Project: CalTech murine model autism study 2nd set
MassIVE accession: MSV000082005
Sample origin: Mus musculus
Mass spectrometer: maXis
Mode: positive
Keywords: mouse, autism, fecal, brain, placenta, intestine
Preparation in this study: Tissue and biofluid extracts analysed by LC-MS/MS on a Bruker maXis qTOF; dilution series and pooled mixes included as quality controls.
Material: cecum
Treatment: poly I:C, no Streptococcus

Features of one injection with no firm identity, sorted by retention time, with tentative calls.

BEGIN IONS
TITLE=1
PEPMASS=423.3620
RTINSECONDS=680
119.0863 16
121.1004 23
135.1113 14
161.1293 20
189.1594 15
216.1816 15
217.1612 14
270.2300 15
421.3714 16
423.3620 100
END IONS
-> Best ion formula, uncertain: C30H47O+. Some main peaks are unassigned, so the spectrum may be mixed.

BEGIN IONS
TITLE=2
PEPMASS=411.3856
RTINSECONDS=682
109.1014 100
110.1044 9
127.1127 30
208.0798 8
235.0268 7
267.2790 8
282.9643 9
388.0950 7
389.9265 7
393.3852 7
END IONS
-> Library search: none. No formula scored well. Low-mass fragments fit 109.1014 C8H13+.

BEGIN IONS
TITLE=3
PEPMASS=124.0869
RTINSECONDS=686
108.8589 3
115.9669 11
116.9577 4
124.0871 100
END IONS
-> Best ion formula, uncertain: C6H10N3+.

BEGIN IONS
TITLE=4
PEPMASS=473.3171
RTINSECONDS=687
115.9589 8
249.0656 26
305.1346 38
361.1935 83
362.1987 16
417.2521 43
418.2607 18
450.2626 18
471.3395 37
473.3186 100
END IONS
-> Composition C29H46O3P+; not identified further. This scan alone may not settle the call.

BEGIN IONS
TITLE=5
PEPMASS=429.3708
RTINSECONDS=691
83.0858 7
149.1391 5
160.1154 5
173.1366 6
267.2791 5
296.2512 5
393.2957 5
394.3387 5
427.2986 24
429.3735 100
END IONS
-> Best ion formula, uncertain: C29H49O2+. This scan alone may not settle the call.

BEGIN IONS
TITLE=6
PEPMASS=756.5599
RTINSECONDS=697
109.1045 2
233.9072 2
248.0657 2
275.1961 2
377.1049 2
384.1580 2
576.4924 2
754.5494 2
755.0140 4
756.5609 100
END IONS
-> Best ion formula, uncertain: C40H79NNaO10+. This ion alone may not settle the call.

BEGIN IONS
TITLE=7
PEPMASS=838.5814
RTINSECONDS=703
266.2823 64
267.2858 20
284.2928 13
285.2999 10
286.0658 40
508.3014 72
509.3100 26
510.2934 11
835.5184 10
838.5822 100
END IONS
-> Best ion formula, uncertain: C43H85NO12P+. This scan alone may not settle the call.

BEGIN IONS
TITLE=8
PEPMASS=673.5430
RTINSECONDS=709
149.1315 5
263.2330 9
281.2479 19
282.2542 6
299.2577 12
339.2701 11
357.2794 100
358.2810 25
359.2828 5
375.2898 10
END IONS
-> [M+H]+ of C42H72O6; a weak lead is CCCCCCCCC=CCCCCCCCC(=O)OC1CCC2(C)C(C1)CC(O)C1C2CC(O)C2(C)C(C(C)CCC(=O)O)CCC12 or something close to it. This scan alone may not settle the call.
Fragment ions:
- 281.2479 = C18H33O2+
- 299.2577 = C18H35O3+
- 357.2794 = C24H37O2+
- 375.2898 = C24H39O3+

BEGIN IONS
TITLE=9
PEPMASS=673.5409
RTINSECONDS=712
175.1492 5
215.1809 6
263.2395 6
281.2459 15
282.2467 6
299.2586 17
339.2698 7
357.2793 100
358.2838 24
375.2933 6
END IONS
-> Likely CCCCCCCCC=CCCCCCCCC(=O)OC1CCC2(C)C(C1)CC(O)C1C2CC(O)C2(C)C(C(C)CCC(=O)O)CCC12 or a close isomer (C42H72O6, [M+H]+). This scan alone may not settle the call.
Fragment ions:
- 299.2586 = C18H35O3+
- 339.2698 = C24H35O+
- 357.2793 = C24H37O2+

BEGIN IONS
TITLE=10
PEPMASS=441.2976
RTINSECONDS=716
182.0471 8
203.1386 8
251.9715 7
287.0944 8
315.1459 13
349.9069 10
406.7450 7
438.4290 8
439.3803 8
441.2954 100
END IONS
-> Best ion formula, uncertain: C26H42NaO4+. This scan alone may not settle the call.

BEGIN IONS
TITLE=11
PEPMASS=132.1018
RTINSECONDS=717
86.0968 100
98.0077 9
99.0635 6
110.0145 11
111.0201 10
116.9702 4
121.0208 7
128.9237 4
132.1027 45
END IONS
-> [M+H]+ of C6H13NO2; a weak lead is Leucine, CC(C)CC(N)C(=O)O or something close to it. This scan alone may not settle the call.
Chance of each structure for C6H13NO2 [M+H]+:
- 0.59 Leucine, CC(C)CC(N)C(=O)O
- 0.05 Isoleucine, CCC(C)C(N)C(=O)O
- 0.36 not listed
Fragment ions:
- 86.0968 = C5H12N+ (CH2O2 lost)
- 132.1027 = precursor

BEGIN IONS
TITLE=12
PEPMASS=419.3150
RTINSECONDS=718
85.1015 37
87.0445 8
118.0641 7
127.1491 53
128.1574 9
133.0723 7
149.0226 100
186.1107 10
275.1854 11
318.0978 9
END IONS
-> C26H43O4+; most likely C26H42O4 as [M+H]+. No structure assigned.
Chance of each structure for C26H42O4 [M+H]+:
- 0.26 Diisononyl phthalate, CC(C)CCCCCCOC(=O)c1ccccc1C(=O)OCCCCCCC(C)C
- 0.05 Octyl decyl phthalate, CCCCCCCCCCOC(=O)c1ccccc1C(=O)OCCCCCCCC
- 0.04 bis(4,5,5-trimethylhexyl) benzene-1,2-dicarboxylate, CC(CCCOC(=O)c1ccccc1C(=O)OCCCC(C)C(C)(C)C)C(C)(C)C
- 0.04 Dinonyl phthalate, CCCCCCCCCOC(=O)c1ccccc1C(=O)OCCCCCCCCC
- 0.03 Bis(3,5,5-trimethylhexyl) phthalate, CC(CCOC(=O)c1ccccc1C(=O)OCCC(C)CC(C)(C)C)CC(C)(C)C
- 0.58 not listed
Fragment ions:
- 85.1015 = C6H13+
- 87.0445 = C4H7O2+
- 127.1491 = C9H19+
- 149.0226 = C8H5O3+

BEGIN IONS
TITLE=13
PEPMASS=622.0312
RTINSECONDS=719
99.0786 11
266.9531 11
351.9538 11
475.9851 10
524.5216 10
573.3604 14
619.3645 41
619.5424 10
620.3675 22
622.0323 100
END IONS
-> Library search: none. No formula scored well.

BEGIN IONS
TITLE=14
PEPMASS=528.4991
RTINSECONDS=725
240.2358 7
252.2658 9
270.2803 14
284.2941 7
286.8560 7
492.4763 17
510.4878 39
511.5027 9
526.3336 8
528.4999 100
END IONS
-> C32H66NO4+; most likely C32H65NO4 as [M+H]+. No structure assigned.

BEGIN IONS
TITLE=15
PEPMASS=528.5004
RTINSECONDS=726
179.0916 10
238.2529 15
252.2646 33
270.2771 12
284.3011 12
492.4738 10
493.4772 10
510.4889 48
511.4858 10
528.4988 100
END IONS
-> Composition C32H66NO4+; not identified further. This scan alone may not settle the call.

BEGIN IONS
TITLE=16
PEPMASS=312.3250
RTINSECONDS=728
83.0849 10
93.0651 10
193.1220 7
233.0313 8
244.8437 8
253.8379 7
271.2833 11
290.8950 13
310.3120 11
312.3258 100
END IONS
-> Best ion formula, uncertain: C20H42NO+. This scan alone may not settle the call.

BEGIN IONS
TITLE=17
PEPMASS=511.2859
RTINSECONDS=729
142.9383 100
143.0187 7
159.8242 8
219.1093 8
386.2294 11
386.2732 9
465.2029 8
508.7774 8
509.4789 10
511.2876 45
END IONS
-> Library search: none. No formula scored well.

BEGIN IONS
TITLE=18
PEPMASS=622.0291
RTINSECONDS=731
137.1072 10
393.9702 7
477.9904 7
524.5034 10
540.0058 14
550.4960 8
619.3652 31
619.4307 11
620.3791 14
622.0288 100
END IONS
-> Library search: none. No formula scored well. Low-mass fragments fit 137.1072 C8H13N2+.

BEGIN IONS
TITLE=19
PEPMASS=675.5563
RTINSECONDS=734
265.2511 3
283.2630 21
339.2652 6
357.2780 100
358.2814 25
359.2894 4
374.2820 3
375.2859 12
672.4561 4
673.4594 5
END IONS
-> C42H75O6+; most likely C42H74O6 as [M+H]+. No structure assigned. This scan alone may not settle the call.
Chance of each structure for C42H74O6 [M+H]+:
- 0.06 CCCCCCC(O)CCCCCCCCCCC(=O)OC1CCC2(C)C(CCC3C2CC(O)C2(C)C(C(C)CCC(=O)O)CCC32)C1 (in silico)
- 0.04 CCCCCCC(O)CCCCCCCCCCC(=O)OC1CCC2(C)C(C1)CC(O)C1C2CCC2(C)C(C(C)CCC(=O)O)CCC12 (in silico)
- 0.90 not listed
Fragment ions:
- 283.2630 = C18H35O2+
- 357.2780 = C24H37O2+

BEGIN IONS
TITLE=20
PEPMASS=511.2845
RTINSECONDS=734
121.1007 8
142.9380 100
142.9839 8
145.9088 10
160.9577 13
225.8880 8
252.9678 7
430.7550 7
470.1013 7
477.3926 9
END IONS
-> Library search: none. No formula scored well. Low-mass fragments fit 121.1007 C9H13+.

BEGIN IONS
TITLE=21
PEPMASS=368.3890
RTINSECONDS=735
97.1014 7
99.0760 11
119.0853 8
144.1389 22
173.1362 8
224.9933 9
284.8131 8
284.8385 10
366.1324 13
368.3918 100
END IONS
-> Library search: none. No formula scored well. Low-mass fragments fit 144.1389 C8H18NO+, 119.0853 C9H11+, 97.1014 C7H13+.

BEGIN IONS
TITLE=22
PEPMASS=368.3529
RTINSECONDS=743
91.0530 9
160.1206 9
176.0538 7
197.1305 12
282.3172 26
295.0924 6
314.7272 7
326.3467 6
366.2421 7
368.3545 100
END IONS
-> Best ion formula, uncertain: C23H46NO2+. This scan alone may not settle the call.

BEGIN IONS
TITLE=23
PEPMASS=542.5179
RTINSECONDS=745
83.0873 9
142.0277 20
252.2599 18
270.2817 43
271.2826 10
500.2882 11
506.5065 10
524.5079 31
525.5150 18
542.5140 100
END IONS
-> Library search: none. No formula scored well. Precursor loses H2O to 524.5079.

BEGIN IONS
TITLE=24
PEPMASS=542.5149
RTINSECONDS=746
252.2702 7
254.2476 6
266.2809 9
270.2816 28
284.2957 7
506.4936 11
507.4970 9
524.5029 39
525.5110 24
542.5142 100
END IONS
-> C33H68NO4+; most likely C33H67NO4 as [M+H]+. No structure assigned.

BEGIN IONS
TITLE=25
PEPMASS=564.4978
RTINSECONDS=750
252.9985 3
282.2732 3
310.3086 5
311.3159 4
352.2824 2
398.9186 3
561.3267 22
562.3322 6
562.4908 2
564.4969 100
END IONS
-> Composition C33H67NNaO4+; not identified further. This ion alone may not settle the call.

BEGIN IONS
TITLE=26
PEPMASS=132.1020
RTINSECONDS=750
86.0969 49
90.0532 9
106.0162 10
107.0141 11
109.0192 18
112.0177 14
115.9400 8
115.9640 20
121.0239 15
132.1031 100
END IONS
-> C6H14NO2+; most likely C6H13NO2 as [M+H]+. No structure assigned.

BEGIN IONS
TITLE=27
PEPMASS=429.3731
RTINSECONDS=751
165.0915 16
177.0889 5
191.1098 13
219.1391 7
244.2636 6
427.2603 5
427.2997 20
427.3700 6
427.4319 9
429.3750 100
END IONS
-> Best ion formula, uncertain: C29H49O2+.

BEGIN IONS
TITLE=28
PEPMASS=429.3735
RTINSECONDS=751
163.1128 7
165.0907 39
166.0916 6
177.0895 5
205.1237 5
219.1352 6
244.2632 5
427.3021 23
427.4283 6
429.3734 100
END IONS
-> Composition C29H49O2+; not identified further. This scan alone may not settle the call.

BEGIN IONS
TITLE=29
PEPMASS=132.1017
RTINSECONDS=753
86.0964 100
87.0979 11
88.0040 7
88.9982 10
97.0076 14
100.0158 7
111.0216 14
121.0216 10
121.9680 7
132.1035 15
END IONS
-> [M+H]+ of C6H13NO2; a weak lead is Leucine, CC(C)CC(N)C(=O)O or something close to it. This scan alone may not settle the call.
Chance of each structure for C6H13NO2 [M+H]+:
- 0.64 Leucine, CC(C)CC(N)C(=O)O
- 0.05 Isoleucine, CCC(C)C(N)C(=O)O
- 0.31 not listed
Fragment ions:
- 86.0964 = C5H12N+ (CH2O2 lost)
- 132.1035 = precursor

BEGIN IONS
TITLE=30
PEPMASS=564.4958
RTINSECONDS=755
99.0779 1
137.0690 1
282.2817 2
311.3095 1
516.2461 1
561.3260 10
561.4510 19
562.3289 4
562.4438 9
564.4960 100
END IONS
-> Composition C33H67NNaO4+; not identified further. This ion alone may not settle the call.
